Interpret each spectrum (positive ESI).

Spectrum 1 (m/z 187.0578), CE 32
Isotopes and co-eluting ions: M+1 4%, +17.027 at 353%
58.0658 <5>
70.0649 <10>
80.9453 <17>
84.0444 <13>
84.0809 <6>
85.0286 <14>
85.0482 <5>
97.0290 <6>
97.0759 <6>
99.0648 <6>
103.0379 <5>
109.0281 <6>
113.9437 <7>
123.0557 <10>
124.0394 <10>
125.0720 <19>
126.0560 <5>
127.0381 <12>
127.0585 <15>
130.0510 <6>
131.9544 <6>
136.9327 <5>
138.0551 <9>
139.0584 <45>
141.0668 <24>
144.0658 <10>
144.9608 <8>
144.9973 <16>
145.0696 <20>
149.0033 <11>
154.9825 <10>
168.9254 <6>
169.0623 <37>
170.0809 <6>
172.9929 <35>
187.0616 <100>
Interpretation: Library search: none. No confident formula. By mass alone: 123.0557 C6H7N2O+, 109.0281 C6H5O2+, 84.0444 C4H6NO+. Elutes at 0.9 min.

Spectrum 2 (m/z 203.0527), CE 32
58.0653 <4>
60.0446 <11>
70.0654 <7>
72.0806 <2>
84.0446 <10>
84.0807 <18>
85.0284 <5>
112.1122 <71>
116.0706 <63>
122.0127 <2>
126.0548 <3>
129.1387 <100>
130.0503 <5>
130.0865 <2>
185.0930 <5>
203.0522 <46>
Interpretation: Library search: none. No confident formula. By mass alone: 130.0503 C5H8NO3+, 84.0446 C4H6NO+, 60.0446 C2H6NO+. The spectrum may be mixed. Elutes at 0.9 min.

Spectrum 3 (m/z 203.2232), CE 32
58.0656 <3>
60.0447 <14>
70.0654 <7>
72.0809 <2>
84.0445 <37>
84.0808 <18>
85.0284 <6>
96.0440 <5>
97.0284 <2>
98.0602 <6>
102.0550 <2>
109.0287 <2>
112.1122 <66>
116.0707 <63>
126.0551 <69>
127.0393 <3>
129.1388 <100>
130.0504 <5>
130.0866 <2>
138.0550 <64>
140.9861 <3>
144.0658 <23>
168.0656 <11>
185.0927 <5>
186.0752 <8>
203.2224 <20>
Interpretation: Likely Spermine, NCCCNCCCCNCCCN (C10H26N4, [M+H]+). Much of the strong signal is not assigned to this ion. The spectrum may be mixed. Elutes at 0.9 min.

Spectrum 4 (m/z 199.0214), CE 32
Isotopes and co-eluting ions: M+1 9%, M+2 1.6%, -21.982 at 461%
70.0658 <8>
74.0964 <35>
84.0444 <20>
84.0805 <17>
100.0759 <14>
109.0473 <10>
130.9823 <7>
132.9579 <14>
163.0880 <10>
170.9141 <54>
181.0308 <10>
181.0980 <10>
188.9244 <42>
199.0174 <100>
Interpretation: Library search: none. No confident formula. Elutes at 0.9 min.

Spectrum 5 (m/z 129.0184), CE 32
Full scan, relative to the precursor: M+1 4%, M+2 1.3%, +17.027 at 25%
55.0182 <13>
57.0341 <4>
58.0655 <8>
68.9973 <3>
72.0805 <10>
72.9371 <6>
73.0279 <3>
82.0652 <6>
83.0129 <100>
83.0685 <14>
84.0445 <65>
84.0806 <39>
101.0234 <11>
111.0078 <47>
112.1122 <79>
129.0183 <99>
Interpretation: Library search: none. No confident formula. Precursor loses H2O to 111.0078, CO to 101.0234, CH2O2 to 83.0129, C2H2O3 to 55.0182. By mass alone: 111.0078 C5H3O3+, 101.0234 C4H5O3+, 83.0129 C4H3O2+, 55.0182 C3H3O+. Elutes at 0.9 min.

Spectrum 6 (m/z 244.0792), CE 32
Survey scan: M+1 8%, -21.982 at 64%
61.0162 <1>
61.0223 <1>
70.0652 <1> <C4H8N+>
72.0802 <1> <C4H10N+>
84.0441 <1> <C4H6NO+>
100.9489 <1>
112.0506 <6>
143.0313 <1> <C4H8NaO4+>
144.1027 <1>
148.0376 <1>
154.9628 <1>
198.1139 <1>
226.0686 <13> <C8H13NNaO5+ (loss of H2O)>
244.0789 <100> <C8H15NNaO6+ (precursor)>
Interpretation: Tentatively N-acetylglucosamine, CC(=O)NC1C(O)OC(CO)C(O)C1O or a related isomer (C8H15NO6, [M+Na]+). Class: Organooxygen compounds. Confidence 0.62. Elutes at 0.9 min.
Possible structures for C8H15NO6 [M+Na]+ (probability): N-acetylglucosamine, CC(=O)NC1C(O)OC(CO)C(O)C1O, p=37% | N-Acetyl-D-Mannosamine, CC(=O)NC(C=O)C(O)C(O)C(O)CO, p=11% | not listed, p=52%

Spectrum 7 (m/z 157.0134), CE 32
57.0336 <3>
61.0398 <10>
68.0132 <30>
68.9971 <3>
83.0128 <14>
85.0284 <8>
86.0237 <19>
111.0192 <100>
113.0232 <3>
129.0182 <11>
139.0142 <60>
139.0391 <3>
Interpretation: The ion is C6H5O5+. A better scan would help confirm this. The spectrum may be mixed. Elutes at 0.9 min.

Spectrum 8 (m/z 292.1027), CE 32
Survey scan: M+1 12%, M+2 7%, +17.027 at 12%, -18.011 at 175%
60.0448 <17> <C2H6NO+>
72.9368 <17>
84.0444 <16> <C4H6NO+>
85.0285 <15> <C4H5O2+>
90.9478 <16>
103.0388 <26> <C4H7O3+>
121.0285 <53> <C7H5O2+>
123.0440 <16> <C7H7O2+>
126.0550 <22> <C6H8NO2+>
128.9635 <23>
130.0505 <13> <C5H8NO3+>
138.0543 <14> <C7H8NO2+>
150.0556 <14> <C8H8NO2+>
151.0394 <19> <C8H7O3+>
156.9585 <26>
159.9449 <14>
167.0341 <49> <C8H7O4+>
172.0610 <20> <C7H10NO4+>
172.9531 <15>
174.9681 <30>
177.9561 <68>
178.0501 <11> <C9H8NO3+>
179.0335 <19> <C9H7O4+>
196.0596 <23> <C9H10NO4+ (loss of C2H8O4)>
197.0452 <33> <C9H9O5+ (loss of C2H9NO3)>
200.9468 <14>
201.9560 <26>
202.9644 <18>
214.0709 <31> <C9H12NO5+ (loss of C2H6O3)>
219.9670 <21>
232.0809 <33> <C9H14NO6+ (loss of C2H4O2)>
246.9539 <36>
256.0797 <13>
264.9658 <16>
274.0923 <59> <C11H16NO7+ (loss of H2O)>
292.1021 <100> <C11H18NO8+ (precursor)>
Interpretation: The ion is C11H18NO8+. Confidence 1.00. Elutes at 0.9 min.

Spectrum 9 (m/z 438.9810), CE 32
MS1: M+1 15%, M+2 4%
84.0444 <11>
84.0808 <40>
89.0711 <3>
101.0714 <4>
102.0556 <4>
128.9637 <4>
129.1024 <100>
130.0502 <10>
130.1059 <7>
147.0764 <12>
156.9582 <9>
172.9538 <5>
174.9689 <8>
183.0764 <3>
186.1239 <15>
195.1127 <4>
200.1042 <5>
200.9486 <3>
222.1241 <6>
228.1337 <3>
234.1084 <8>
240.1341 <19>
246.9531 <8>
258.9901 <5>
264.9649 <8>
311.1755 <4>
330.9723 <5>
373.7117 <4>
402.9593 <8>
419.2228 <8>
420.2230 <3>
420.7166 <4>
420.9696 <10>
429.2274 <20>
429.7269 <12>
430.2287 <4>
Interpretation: Likely inorganic or metal-containing ion. A better scan would help confirm this. Confidence 0.78. Elutes at 0.9 min.

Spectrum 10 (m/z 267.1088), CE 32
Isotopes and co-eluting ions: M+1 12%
72.0806 <4>
74.0603 <6> <C3H8NO+>
84.0444 <19> <C4H6NO+>
84.0804 <5> <C5H10N+>
95.0612 <3>
96.0809 <5> <C6H10N+>
110.0717 <78> <C5H8N3+>
112.1123 <9>
129.1390 <14>
134.0338 <4>
135.0367 <5>
138.0638 <3>
156.0769 <55> <C6H10N3O2+>
166.0605 <8> <C7H8N3O2+>
176.0821 <36> <C9H10N3O+ (loss of C2H5NO3)>
193.1709 <11>
203.1001 <5>
204.0775 <7> <C10H10N3O2+ (loss of CH5NO2)>
221.1031 <72> <C10H13N4O2+ (loss of CH2O2)>
249.0982 <100> <C11H13N4O3+ (loss of H2O)>
267.1092 <60> <C11H15N4O4+ (precursor)>
Interpretation: Tentatively O=C1CCC(C(=O)NC(Cc2cnc[nH]2)C(=O)O)N1 or a related isomer (C11H14N4O4, [M+H]+). Class: Carboxylic acids and derivatives. Confidence 0.59. Elutes at 0.9 min.
Possible structures for C11H14N4O4 [M+H]+ (probability): O=C1CCC(C(=O)NC(Cc2cnc[nH]2)C(=O)O)N1, p=59% | not listed, p=41%

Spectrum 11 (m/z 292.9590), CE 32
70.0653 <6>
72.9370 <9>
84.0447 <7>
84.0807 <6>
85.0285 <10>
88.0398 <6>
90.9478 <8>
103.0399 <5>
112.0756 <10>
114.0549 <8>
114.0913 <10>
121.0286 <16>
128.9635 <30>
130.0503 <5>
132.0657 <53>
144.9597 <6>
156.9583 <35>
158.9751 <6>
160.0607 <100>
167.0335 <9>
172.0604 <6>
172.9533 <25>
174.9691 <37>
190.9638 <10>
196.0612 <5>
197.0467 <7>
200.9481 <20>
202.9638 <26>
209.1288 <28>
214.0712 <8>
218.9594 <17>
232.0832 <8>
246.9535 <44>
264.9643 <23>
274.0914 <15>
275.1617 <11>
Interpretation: Reads as iron adduct ion (FeC7H9O9+). Confidence 0.71. Elutes at 0.9 min.

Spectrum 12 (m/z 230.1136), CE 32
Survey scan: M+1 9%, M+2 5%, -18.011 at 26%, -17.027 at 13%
70.0652 <8> <C4H8N+>
87.0554 <9> <C3H7N2O+>
116.0707 <30> <C5H10NO2+>
125.0711 <12> <C6H9N2O+>
153.0662 <2>
171.0765 <41> <C7H11N2O3+ (loss of C2H5NO)>
195.0766 <40> <C9H11N2O3+ (loss of H2O + NH3)>
196.0605 <100>
212.1031 <7> <C9H14N3O3+ (loss of H2O)>
213.0870 <38> <C9H13N2O4+ (loss of NH3)>
230.1099 <7>
Interpretation: The ion is C9H16N3O4+. Class: Carboxylic acids and derivatives. Confidence 1.00. Elutes at 0.9 min.

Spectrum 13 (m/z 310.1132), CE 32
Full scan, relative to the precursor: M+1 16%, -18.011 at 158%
55.0550 <4>
70.0656 <5> <C4H8N+>
72.0810 <66> <C4H10N+>
84.0446 <7> <C4H6NO+>
84.0813 <15> <C5H10N+>
88.0387 <3>
97.0294 <3>
110.0718 <9>
112.1118 <3>
118.0864 <100> <C5H12NO2+>
121.0292 <3>
127.0401 <2>
130.0518 <4>
130.0864 <4> <C6H12NO2+>
131.0913 <4>
136.0767 <5> <C8H10NO+>
196.0623 <3>
211.1143 <3>
226.0722 <6> <C10H12NO5+ (loss of CH8O4)>
246.1063 <3>
256.0818 <4>
264.1288 <3>
274.0932 <7> <C11H16NO7+ (loss of 2 H2O)>
292.0961 <12>
Interpretation: Ion C11H20NO9+, likely [M+H]+ of C11H19NO9; structure open. Class: Carboxylic acids and derivatives. Confidence 0.87. Elutes at 0.9 min.
Possible structures for C11H19NO9 [M+H]+ (probability): CC(C)C(NC(=O)C(O)C(O)C(O)C(O)C(=O)O)C(=O)O (in silico), p=16% | not listed, p=84%

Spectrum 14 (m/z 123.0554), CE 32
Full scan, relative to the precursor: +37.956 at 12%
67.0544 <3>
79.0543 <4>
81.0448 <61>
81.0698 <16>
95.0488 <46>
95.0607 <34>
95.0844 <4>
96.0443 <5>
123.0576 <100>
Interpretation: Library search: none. Formula candidates: C6H7N2O+ (score 0.89, explains 82%). If right, neutral C6H6N2O, [M+H]+. If C6H7N2O+: main product ions: 96.0443 C5H6NO+, 95.0607 C5H7N2+, 81.0448 C4H5N2+, 67.0544 C5H7+. Precursor loses CO to 95.0607, C2H2O to 81.0448. Elutes at 0.9 min.

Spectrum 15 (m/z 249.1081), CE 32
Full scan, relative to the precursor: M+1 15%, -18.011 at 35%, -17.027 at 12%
56.0497 <8> <C3H6N+>
64.9415 <3>
67.0681 <3>
74.0601 <40> <C3H8NO+>
84.0444 <22> <C4H6NO+>
84.0810 <5> <C5H10N+>
98.9755 <4>
102.0554 <32> <C4H8NO2+>
120.0656 <100> <C4H10NO3+>
130.0499 <19> <C5H8NO3+>
140.0715 <4> <C7H10NO2+>
140.9887 <3>
144.0110 <5>
148.0622 <7>
156.9824 <4>
158.9966 <8>
160.9424 <3>
173.9490 <11>
174.9904 <4>
185.0933 <5>
186.0772 <14> <C8H12NO4+ (loss of CH5NO2)>
200.2355 <3>
231.0982 <22> <C9H15N2O5+ (loss of H2O)>
232.0813 <9> <C9H14NO6+ (loss of NH3)>
249.1093 <22> <C9H17N2O6+ (precursor)>
Interpretation: Likely gamma-glutamylthreonine, CC(O)C(NC(=O)CCC(N)C(=O)O)C(=O)O (C9H16N2O6, [M+H]+). Confidence 0.76. Elutes at 0.9 min.
Possible structures for C9H16N2O6 [M+H]+ (probability): gamma-glutamylthreonine, CC(O)C(NC(=O)CCC(N)C(=O)O)C(=O)O, p=76% | not listed, p=24%

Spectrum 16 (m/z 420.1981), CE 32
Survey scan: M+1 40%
82.0662 <9> <C5H8N+>
84.0447 <17> <C4H6NO+>
84.0811 <36> <C5H10N+>
102.0549 <7> <C4H8NO2+>
110.0595 <13> <C6H8NO+>
128.0710 <27> <C6H10NO2+>
129.1031 <19> <C6H13N2O+>
130.0869 <18> <C6H12NO2+>
150.0914 <10> <C9H12NO+>
164.1063 <7> <C10H14NO+>
192.1023 <21> <C11H14NO2+>
210.1122 <12> <C11H16NO3+>
255.1361 <9>
258.1455 <26> <C11H20N3O4+>
324.1579 <50>
336.1564 <69> <C16H22N3O5+ (loss of CH8O4)>
348.1560 <73> <C17H22N3O5+ (loss of H8O4)>
366.1668 <100> <C17H24N3O6+ (loss of 3 H2O)>
384.1781 <26> <C17H26N3O7+ (loss of 2 H2O)>
402.1878 <73> <C17H28N3O8+ (loss of H2O)>
420.1960 <19> <C17H30N3O9+ (precursor)>
Interpretation: Ion formula probably C17H30N3O9+. Confidence 0.68. Elutes at 0.9 min.
Possible structures for C17H29N3O9 [M+H]+ (probability): O=C1CCC(C(=O)NC(CCCCNCC(=O)C(O)C(O)C(O)CO)C(=O)O)N1 (in silico), p=15% | not listed, p=85%

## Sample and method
Sample origin: Homo sapiens
Mass spectrometer: Thermo Q Exactive HF-X Orbitrap
Study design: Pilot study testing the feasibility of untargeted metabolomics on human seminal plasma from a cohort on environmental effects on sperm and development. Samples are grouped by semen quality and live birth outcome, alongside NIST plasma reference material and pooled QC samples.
Material: seminal plasma
Clinical group: low semen quality
Birth outcome: Not-live birth
Sample: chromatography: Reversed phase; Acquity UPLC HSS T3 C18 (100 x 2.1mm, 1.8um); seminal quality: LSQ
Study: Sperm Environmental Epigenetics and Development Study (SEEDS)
